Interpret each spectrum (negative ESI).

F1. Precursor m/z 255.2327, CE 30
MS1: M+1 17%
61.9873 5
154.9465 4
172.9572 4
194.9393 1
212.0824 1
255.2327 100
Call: Composition C16H31O2-; not identified further. Elutes at 600 s.

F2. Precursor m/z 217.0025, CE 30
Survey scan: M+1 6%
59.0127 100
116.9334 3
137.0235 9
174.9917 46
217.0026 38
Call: Losses from the precursor: C2H2O to 174.9917. Ranked ion formulas (unconfirmed): C4H11O6P2- 0.15. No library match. Elutes at 599 s.

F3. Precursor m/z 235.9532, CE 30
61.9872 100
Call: Reads as inorganic or metal-containing ion. A better scan would help confirm this. Estimated probability 0.78. Elutes at 599 s.

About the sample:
Organism: Mus musculus
Acquired on: Thermo Q Exactive HF-X Orbitrap
Study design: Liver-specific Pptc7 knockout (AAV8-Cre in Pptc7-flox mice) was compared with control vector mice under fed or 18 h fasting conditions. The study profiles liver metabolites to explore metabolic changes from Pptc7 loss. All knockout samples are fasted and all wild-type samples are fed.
Treatment: fed (control)
Material: Liver
Method: HILIC negative mode
Genotype: wild type
Extract: acetonitrile/methanol/water 4/4/2
Project: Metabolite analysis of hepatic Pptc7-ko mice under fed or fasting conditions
